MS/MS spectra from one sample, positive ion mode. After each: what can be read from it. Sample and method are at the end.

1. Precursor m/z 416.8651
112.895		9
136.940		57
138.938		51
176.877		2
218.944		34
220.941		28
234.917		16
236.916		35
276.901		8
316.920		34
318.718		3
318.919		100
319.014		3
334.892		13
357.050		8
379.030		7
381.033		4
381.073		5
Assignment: Likely inorganic or metal-containing ion. Confidence 0.80. Eluted at 0.4 min.

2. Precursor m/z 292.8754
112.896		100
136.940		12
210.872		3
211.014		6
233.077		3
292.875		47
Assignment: Reads as salt cluster ion (C2H6O6ClPNaK2+). Confidence 0.97. Eluted at 0.4 min.

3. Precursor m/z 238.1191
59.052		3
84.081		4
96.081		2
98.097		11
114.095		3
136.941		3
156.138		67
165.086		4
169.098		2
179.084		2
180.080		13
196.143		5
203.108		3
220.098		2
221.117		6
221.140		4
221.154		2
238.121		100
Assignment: Fragments with one fitting formula: 98.097 C6H12N+, 84.081 C5H10N+. Eluted at 0.5 min.

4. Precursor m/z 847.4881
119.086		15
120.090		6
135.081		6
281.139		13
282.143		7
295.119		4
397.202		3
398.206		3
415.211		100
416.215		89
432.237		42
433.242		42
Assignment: Fragments with one fitting formula: 135.081 C9H11O+, 119.086 C9H11+. Eluted at 0.6 min.

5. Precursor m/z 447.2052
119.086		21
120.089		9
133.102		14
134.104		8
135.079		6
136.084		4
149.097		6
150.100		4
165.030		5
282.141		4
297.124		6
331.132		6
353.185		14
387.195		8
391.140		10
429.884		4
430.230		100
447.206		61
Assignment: Fragments with one fitting formula: 149.097 C10H13O+, 133.102 C10H13+, 119.086 C9H11+. Eluted at 0.8 min.

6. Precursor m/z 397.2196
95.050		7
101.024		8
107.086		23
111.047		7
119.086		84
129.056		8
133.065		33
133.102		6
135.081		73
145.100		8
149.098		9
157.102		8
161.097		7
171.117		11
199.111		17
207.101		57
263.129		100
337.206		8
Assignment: Fragments with one fitting formula: 171.117 C13H15+, 157.102 C12H13+, 135.081 C9H11O+, 133.102 C10H13+, 119.086 C9H11+, 107.086 C8H11+, 101.024 C4H5O3+. Eluted at 1.0 min.

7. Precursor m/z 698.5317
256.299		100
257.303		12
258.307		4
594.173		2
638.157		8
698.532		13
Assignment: Tentative formulas, best first: C36H77NO9P+, score 0.21. Eluted at 1.1 min.

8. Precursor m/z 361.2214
69.003		4
111.008		10 <C5H3O3+>
129.018		73 <C5H5O4+>
133.066		16 <C9H9O+>
139.001		14
157.014		8 <C6H5O5+>
164.080		8
184.071		4
185.081		100 <C9H13O4+>
189.128		20 <C13H17O+>
231.092		3
240.984		13
259.155		66 <C13H23O5+>
287.151		12 <C14H23O6+>
294.246		3
343.284		4
344.178		11
361.225		58 <C18H33O7+ precursor>
Assignment: Likely Tributyl citrate, CCCCOC(=O)CC(O)(CC(=O)OCCCC)C(=O)OCCCC (C18H32O7, [M+H]+). Likely class: Carboxylic acids and derivatives. Confidence 0.87. Eluted at 1.5 min.
Candidates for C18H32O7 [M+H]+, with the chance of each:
- Tributyl citrate, CCCCOC(=O)CC(O)(CC(=O)OCCCC)C(=O)OCCCC (0.87)
- something else (0.13)

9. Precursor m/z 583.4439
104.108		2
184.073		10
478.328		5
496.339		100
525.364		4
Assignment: Tentative formulas, best first: C29H64N2O7P+, score 0.14. Eluted at 1.7 min.

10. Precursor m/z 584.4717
89.061		5 <C4H9O2+>
133.086		11 <C6H13O3+>
177.111		7 <C8H17O4+>
221.138		2 <C10H21O5+>
265.164		1
283.176		2
327.201		2 <C14H31O8+>
371.228		45 <C16H35O9+>
526.379		4
567.446		7 <C30H63O9+>
584.472		100 <C30H66NO9+ precursor>
Assignment: [M+NH4]+ of C30H62O9; a weak lead is CCCCCCCCCCCCCCOCCOCCOCCOCCOCCOCCOCCOCCO or something close to it. Likely class: Organooxygen compounds. Confidence 0.51. Eluted at 2.2 min.
Candidates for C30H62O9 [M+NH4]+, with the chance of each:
- CCCCCCCCCCCCCCOCCOCCOCCOCCOCCOCCOCCOCCO (0.39)
- CCCCCCCCCCCCC(C)OCCOCCOCCOCCOCCOCCOCCOCCO (in silico) (0.05)
- something else (0.56)

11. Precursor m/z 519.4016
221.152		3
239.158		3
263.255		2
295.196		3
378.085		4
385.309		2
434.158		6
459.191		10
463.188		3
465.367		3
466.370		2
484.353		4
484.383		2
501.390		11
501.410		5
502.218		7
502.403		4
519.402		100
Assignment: Mass differences fit H2O to 501.390. Eluted at 2.3 min.

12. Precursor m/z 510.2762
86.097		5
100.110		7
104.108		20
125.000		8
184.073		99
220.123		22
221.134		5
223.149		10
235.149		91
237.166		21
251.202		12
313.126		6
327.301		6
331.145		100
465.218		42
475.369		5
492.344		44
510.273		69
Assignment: Mass differences fit C2H7N to 465.218. Fragments with one fitting formula: 104.108 C5H14NO+. Eluted at 2.3 min.

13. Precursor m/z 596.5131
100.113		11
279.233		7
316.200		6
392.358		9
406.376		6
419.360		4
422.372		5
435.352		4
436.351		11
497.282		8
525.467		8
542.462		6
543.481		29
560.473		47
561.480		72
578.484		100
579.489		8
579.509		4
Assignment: Tentative formulas, best first: C38H66N3O2+, score 0.42. Eluted at 2.5 min.

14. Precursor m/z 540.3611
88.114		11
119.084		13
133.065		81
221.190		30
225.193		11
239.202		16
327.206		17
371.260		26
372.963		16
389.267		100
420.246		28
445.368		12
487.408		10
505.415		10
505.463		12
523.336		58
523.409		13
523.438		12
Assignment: Mass differences fit NH3 to 523.336. Eluted at 3.7 min.

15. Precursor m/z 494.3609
88.113		2 <C5H14N+>
100.113		8 <C6H14N+>
101.104		1
102.129		12
103.132		5
155.011		1 <C3H8O5P+>
219.105		1
322.348		23 <C22H44N+>
340.358		13 <C22H46NO+>
420.325		5 <C22H47NO4P+>
431.374		1
459.349		6
464.187		1
476.329		1
476.349		10 <C25H51NO5P+>
477.311		3
477.360		2
494.359		100 <C25H53NO6P+ precursor>
Assignment: Probably LPE O-20:1, C25H52NO6P, as [M+H]+. Confidence 0.86. Eluted at 3.7 min.

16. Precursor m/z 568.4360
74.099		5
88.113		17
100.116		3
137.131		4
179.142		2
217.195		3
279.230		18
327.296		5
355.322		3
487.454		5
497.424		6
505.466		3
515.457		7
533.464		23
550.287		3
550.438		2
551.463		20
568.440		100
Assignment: Tentative composition C36H58NO4+. Eluted at 3.7 min.

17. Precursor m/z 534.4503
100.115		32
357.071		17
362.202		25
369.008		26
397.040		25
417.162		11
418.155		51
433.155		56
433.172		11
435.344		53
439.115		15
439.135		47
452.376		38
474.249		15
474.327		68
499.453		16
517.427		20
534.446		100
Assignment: Mass differences fit NH3 to 517.427. Eluted at 4.5 min.

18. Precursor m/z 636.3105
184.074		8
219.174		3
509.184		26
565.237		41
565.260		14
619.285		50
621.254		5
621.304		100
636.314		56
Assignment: Tentative formulas, best first: C43H42NO4+, score 0.37; C31H46N3O11+, score 0.21. Mass differences fit NH3 to 619.285. Eluted at 4.7 min.

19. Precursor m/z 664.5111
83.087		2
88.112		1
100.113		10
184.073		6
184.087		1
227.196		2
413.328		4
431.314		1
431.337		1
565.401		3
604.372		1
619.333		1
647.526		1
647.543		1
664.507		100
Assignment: Fragments with one fitting formula: 100.113 C6H14N+, 88.112 C5H14N+. Eluted at 4.8 min.

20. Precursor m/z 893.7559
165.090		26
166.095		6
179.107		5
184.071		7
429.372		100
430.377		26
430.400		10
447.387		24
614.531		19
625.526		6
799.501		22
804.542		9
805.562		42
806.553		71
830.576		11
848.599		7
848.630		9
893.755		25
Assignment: Tentative composition C58H101O6+. Eluted at 5.5 min.

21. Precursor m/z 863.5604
184.075		5
520.505		3
521.508		5 <C38H65+>
603.532		100 <C39H71O4+>
678.563		4
732.552		13 <C44H76O8+•>
776.583		2
780.558		4
803.491		4
805.555		4
805.619		6
845.605		3
845.633		4
Assignment: Tentative composition C45H84O13P+. Another ion of the same compound would help confirm this. Confidence 0.83. Eluted at 6.0 min.

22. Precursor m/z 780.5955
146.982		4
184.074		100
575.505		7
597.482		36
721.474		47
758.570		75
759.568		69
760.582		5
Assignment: Tentative composition C42H84N3NaO6P+. Another ion of the same compound would help confirm this. Eluted at 6.3 min.

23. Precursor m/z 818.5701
184.073		93 <C5H15NO4P+>
635.537		5
677.550		29 <C45H73O4+>
759.529		26 <C45H76O7P+>
760.585		100
Assignment: Tentative composition C47H81NO8P+. Confidence 0.82. Eluted at 6.9 min.

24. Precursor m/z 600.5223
133.089		8
177.117		7
221.137		4
285.247		6 <C20H31N+•>
327.206		5
327.250		18
355.281		30
355.321		6 <C22H43O3+>
383.314		49 <C23H43O4+>
411.340		3
415.251		28
439.376		51 <C27H51O4+>
467.393		4
467.413		11 <C32H53NO+•>
495.438		9
565.515		5
583.453		3
600.520		100 <C35H70NO6+ precursor>
Assignment: Tentative composition C35H70NO6+. Likely class: Glycerolipids. A better scan would help confirm this. Confidence 0.90. Eluted at 7.8 min.

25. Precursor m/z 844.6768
184.072		11
682.678		1
786.602		11 <C44H85NO8P+>
809.593		1
827.655		1 <C48H92O8P+>
837.658		1
837.683		1
838.682		1
841.990		2
844.677		100 <C48H95NO8P+ precursor>
Assignment: Likely formula C48H94NO8P ([M+H]+, ion C48H95NO8P+). Likely class: Glycerophospholipids. A better scan would help confirm this. Confidence 0.84. Eluted at 8.2 min.

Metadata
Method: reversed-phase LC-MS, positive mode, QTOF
Run type: pooled QC
Dataset: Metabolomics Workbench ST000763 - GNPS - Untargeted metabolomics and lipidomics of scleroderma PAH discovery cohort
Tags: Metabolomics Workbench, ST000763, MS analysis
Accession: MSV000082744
